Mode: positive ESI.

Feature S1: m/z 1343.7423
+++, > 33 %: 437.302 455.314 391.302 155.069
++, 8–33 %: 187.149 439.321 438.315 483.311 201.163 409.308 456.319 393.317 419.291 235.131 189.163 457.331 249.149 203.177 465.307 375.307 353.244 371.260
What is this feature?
[M+H]+ of C72H110O23; a weak lead is CC1CCC2(C(=O)OC3OC(CO)C(O)C(O)C3O)CCC3(C)C(=CCC4C5(C)CC(O)C(OC(=O)C6(C)C(O)C(O)CC7(C)C6CCC6(C)C7CC=C7C8C(O)C(C)(C)CCC8(C(=O)OC8OC(CO)C(O)C(O)C8O)CCC76C)C(C)(C(=O)O)C5CCC43C)C2C1(C)O or something close to it. Eluted at 4.4 min.
Annotated peaks: 155.069 C8H11O3+; 189.163 C14H21+; 201.163 C15H21+; 235.131 C14H19O3+; 391.302 C21H43O6+; 409.308 C28H41O2+; 419.291 C29H39O2+; 437.302 C29H41O3+; 455.314 C29H43O4+; 457.331 C29H45O4+
Structure candidates for C72H110O23 [M+H]+, most likely first: CC1CCC2(C(=O)OC3OC(CO)C(O)C(O)C3O)CCC3(C)C(=CCC4C5(C)CC(O)C(O)C(C)(C(=O)OC6C(O)CC7(C)C(CCC8(C)C7CC=C7C9C(C(=O)OC%10OC(CO)C(O)C(O)C%10O)(CCC(C)C9(C)O)CCC78C)C6(C)C(=O)O)C5CCC43C)C2C1(C)O (18%); CC1CCC2(C(=O)OC3OC(CO)C(O)C(O)C3O)CCC3(C)C(=CCC4C5(C)CC(O)C(OC(=O)C6(C)C(O)C(O)CC7(C)C6CCC6(C)C7CC=C7C8C(O)C(C)(C)CCC8(C(=O)OC8OC(CO)C(O)C(O)C8O)CCC76C)C(C)(C(=O)O)C5CCC43C)C2C1(C)O (10%); CC1CCC2(C(=O)OC3OC(CO)C(O)C(O)C3O)CCC3(C)C(=CCC4C5(C)CC(O)C(O)C(C)(C(=O)OC6C(O)CC7(C)C(CCC8(C)C7CC=C7C9C(O)C(C)(C)CCC9(C(=O)OC9OC(CO)C(O)C(O)C9O)CCC78C)C6(C)C(=O)O)C5CCC43C)C2C1(C)O (5%); other (67%)

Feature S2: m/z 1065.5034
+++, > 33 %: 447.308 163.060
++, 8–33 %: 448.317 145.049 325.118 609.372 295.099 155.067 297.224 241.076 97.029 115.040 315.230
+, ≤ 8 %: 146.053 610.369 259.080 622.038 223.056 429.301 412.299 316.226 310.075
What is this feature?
[M+H]+ of C50H80O24; a weak lead is CC1CCC2(OC1)OC1CC3C4CC(O)C5CC(OC6OC(CO)C(OC7OC(CO)C(O)C(OC8OCC(O)C(O)C8O)C7OC7OC(CO)C(O)C(O)C7O)C(O)C6O)CCC5(C)C4CC(=O)C3(C)C1C2C or something close to it. Class: Steroids and steroid derivatives. This scan alone may not settle the call. Eluted at 4.5 min.
Annotated peaks: 145.049 C6H9O4+; 163.060 C6H11O5+; 259.080 C11H15O7+; 315.230 C21H31O2+; 447.308 C27H43O5+; 448.317 C27H44O5+•
Structure candidates for C50H80O24 [M+H]+, most likely first: CC1CCC2(OC1)OC1CC3C4CCC5CC(OC6OC(CO)C(OC7OC(CO)C(O)C(OC8OCC(O)C(O)C8O)C7OC7OC(CO)C(O)C(O)C7O)C(O)C6O)C(O)CC5(C)C4CC(=O)C3(C)C1C2C (9%); CC1CCC2(OC1)OC1CC3C4CC(O)C5CC(OC6OC(CO)C(OC7OC(CO)C(OC8OCC(O)C(O)C8O)C(O)C7OC7OC(CO)C(O)C(O)C7O)C(O)C6O)CCC5(C)C4CC(=O)C3(C)C1C2C (4%); CC1CCC2(OC1)OC1CC3C4CC(O)C5CC(OC6OC(CO)C(OC7OC(CO)C(O)C(OC8OCC(O)C(O)C8O)C7OC7OC(CO)C(O)C(O)C7O)C(O)C6O)CCC5(C)C4CC(=O)C3(C)C1C2C (3%); other (84%)

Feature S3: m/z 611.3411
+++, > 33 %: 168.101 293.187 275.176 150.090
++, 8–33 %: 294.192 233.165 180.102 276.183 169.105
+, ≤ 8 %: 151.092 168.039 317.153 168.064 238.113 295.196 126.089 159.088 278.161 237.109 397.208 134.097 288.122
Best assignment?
Ion C33H47N4O7+, likely [M+H]+ of C33H46N4O7; structure open. Class: Tetrapyrroles and derivatives. Eluted at 4.5 min.
Annotated peaks: 150.090 C9H12NO+; 159.088 C5H11N4O2+; 168.064 C8H10NO3+; 168.101 C9H14NO2+; 180.102 C10H14NO2+; 275.176 C16H23N2O2+; 276.183 C16H24N2O2+•; 288.122 C16H18NO4+; 293.187 C19H23N3+•; 317.153 C22H21O2+

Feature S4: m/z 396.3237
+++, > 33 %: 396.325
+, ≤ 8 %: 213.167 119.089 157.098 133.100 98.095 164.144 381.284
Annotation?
Ion formula C27H42NO+; adduct and structure open. May be an in-source fragment. Eluted at 4.5 min.

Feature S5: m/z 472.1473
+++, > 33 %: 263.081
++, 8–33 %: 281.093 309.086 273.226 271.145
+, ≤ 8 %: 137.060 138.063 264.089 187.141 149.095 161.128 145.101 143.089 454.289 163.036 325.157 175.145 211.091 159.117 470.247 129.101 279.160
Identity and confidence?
Best ion formula, uncertain: C26H22N3O6+. Eluted at 4.5 min.
Annotated peaks: 145.101 C11H13+; 149.095 C10H13O+; 263.081 C16H11N2O2+; 281.093 C19H11N3+•; 309.086 C17H13N2O4+ loss of C9H9NO2; 325.157 C24H21O+ loss of C2HN3O5

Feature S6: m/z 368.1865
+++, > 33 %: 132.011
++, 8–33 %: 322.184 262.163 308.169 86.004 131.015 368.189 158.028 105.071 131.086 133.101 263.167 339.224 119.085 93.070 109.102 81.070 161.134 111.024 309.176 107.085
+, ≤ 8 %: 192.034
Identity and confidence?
Fragments with one fitting formula: 119.085 C9H11+, 107.085 C8H11+. Formula: undetermined. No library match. Eluted at 4.5 min.

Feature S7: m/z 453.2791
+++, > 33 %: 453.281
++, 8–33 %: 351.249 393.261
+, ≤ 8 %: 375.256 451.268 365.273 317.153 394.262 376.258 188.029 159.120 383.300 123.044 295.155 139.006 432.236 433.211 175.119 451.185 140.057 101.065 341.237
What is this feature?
Best ion formula, uncertain: C23H42NaO7+. Eluted at 4.6 min.

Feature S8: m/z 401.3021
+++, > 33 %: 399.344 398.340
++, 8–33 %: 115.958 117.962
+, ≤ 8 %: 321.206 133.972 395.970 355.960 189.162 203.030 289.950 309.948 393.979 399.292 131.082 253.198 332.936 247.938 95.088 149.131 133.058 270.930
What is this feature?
Best ion formula, uncertain: C26H41O3+. Much of the strong signal is not assigned to this ion. Eluted at 4.6 min.

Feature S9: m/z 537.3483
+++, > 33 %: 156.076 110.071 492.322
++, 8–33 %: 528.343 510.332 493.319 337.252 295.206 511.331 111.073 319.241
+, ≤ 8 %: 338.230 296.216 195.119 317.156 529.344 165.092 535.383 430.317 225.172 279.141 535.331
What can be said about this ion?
Fragments with one fitting formula: 156.076 C6H10N3O2+, 110.071 C5H8N3+. Formula: undetermined. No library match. Eluted at 4.6 min.

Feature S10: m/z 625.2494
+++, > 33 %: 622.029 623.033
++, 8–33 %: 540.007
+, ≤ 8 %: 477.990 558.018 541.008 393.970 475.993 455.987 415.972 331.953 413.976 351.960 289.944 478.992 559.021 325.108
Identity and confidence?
Best ion formula, uncertain: C36H37N2O8+. Much of the strong signal is not assigned to this ion. Eluted at 4.6 min.

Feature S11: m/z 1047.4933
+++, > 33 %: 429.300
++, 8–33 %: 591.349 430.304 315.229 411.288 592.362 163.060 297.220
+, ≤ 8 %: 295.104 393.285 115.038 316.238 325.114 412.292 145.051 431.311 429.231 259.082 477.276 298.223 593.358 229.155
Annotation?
Ion C50H79O23+, likely [M+H]+ of C50H78O23; structure open. Class: Steroids and steroid derivatives. Eluted at 4.7 min.
Annotated peaks: 115.038 C5H7O3+; 297.220 C21H29O+; 315.229 C21H31O2+; 393.285 C20H41O7+; 411.288 C27H39O3+; 429.300 C27H41O4+; 591.349 C33H51O9+
Structure candidates for C50H78O23 [M+H]+, most likely first: CC1CCC2(OC1)OC1CC3C4CCC5CC(OC6OC(CO)C(OC7OC(CO)C(O)C(OC8OCC(O)C(O)C8O)C7OC7OC(CO)C(O)C(O)C7O)C(O)C6O)CCC5(C)C4=CC(=O)C3(C)C1C2C (30%); other (70%)

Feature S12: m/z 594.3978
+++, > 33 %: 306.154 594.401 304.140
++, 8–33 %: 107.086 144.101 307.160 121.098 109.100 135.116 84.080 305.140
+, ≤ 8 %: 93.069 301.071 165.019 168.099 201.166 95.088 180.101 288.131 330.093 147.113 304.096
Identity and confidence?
Fragments with one fitting formula: 144.101 C7H14NO2+, 135.116 C10H15+, 109.100 C8H13+, 93.069 C7H9+, 84.080 C5H10N+. Formula: undetermined. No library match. Eluted at 4.7 min.

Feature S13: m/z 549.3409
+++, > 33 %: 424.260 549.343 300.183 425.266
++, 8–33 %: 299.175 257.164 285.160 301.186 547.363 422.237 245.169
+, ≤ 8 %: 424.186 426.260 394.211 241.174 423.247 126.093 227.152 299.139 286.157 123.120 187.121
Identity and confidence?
Best ion formula, uncertain: C32H45N4O4+. Eluted at 4.9 min.
Annotated peaks: 227.152 C15H19N2+; 257.164 C16H21N2O+; 285.160 C17H21N2O2+; 286.157 C21H20N+; 299.139 C17H19N2O3+; 299.175 C18H23N2O2+; 300.183 C18H24N2O2+•; 394.211 C23H28N3O3+ loss of C9H17NO; 424.260 C30H34NO+ loss of C2H11N3O3; 549.343 precursor

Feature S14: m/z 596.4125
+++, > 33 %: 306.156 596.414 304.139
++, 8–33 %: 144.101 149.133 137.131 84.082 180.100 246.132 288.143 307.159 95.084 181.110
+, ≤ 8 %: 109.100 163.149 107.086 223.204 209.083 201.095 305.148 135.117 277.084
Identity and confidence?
Fragments with one fitting formula: 149.133 C11H17+, 144.101 C7H14NO2+, 137.131 C10H17+, 109.100 C8H13+, 107.086 C8H11+. Formula: undetermined. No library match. Eluted at 4.9 min.

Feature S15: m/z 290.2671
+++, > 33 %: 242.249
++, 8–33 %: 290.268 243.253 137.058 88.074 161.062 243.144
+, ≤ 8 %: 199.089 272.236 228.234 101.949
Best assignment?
Ion formula C16H36NO3+; adduct and structure open. This scan alone may not settle the call. Eluted at 4.9 min.

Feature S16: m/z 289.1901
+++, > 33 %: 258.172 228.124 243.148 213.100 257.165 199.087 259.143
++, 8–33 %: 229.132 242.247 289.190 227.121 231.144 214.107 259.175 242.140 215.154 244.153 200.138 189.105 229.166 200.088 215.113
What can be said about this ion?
Neutral losses: CH4O to 257.165, C2H6O to 243.148. Ranked ion formulas (unconfirmed): C17H25N2O2+ 0.32. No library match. Eluted at 5.0 min.

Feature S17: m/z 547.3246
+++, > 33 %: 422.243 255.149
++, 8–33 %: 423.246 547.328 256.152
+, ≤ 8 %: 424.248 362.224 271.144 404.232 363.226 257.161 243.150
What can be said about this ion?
Ion C32H43N4O4+, likely [M+H]+ of C32H42N4O4; structure open. Class: Tetrapyrroles and derivatives. Eluted at 5.0 min.
Annotated peaks: 255.149 C16H19N2O+; 422.243 C25H32N3O3+ loss of C7H11NO; 547.328 precursor

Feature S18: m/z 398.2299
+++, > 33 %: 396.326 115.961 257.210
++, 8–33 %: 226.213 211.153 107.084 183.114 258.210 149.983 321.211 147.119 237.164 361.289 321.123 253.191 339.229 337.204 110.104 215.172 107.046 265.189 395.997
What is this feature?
Best ion formula, uncertain: C24H32NO4+. Eluted at 5.0 min.

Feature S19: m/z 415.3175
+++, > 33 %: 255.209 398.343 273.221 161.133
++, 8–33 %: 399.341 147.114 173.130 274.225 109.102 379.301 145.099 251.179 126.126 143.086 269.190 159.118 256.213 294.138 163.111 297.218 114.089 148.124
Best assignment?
Ion formula C27H43O3+; adduct and structure open. This scan alone may not settle the call. Eluted at 5.0 min.

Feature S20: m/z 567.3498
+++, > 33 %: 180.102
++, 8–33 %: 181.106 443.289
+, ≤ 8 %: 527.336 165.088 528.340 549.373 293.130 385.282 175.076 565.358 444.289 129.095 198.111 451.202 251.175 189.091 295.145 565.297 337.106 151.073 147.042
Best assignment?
Best ion formula, uncertain: C32H47N4O5+. Eluted at 5.0 min.
Annotated peaks: 180.102 C10H14NO2+; 443.289 C26H39N2O4+ loss of C6H8N2O; 528.340 C30H46N3O5+ loss of C2HN
Structure candidates for C32H46N4O5 [M+H]+, most likely first: COC(=O)C(Cc1ccccc1)NC(=O)C(CC(C)C)NC(=O)C(Cc1ccccc1)NC(=O)CCCCCCN (10%); other (90%)

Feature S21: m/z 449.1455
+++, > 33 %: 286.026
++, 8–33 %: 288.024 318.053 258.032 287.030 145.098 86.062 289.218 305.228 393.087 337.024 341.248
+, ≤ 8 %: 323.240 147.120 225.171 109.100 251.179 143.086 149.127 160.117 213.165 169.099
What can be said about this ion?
Best ion formula, uncertain: C22H26ClN2O6+. Eluted at 5.0 min.
Annotated peaks: 109.100 C8H13+; 149.127 C6H17N2O2+; 251.179 C19H23+ loss of C3H3ClN2O6; 258.032 C14H9ClNO2+ loss of C8H17NO4; 286.026 C15H9ClNO3+ loss of C7H17NO3; 288.024 C11H11ClNO6+ loss of C11H15N; 318.053 C19H11ClN2O+•
Structure candidates for C22H25ClN2O6 [M+H]+, most likely first: CCOC(=O)c1c(COCCNC(C)=O)nc(C)c(C(=O)OC)c1-c1ccccc1Cl (in silico) (12%); COC(=O)c1c(C)nc(CO)c(C(=O)NC(CC(C)C)C(=O)O)c1-c1ccccc1Cl (in silico) (5%); other (83%)

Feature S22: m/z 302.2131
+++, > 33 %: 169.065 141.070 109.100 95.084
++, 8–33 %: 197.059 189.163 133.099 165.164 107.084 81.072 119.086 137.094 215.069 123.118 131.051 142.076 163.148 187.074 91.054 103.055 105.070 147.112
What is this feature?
Fragments with one fitting formula: 163.148 C12H19+, 147.112 C6H15N2O2+, 141.070 C11H9+, 109.100 C8H13+, 105.070 C8H9+, 91.054 C7H7+. Formula: undetermined. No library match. Eluted at 5.0 min.

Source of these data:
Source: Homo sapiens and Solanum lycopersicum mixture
MS platform: maXis
Extract: 70/30 methanol/water, SPE Oasis HLB
Serum percent: 0
Material: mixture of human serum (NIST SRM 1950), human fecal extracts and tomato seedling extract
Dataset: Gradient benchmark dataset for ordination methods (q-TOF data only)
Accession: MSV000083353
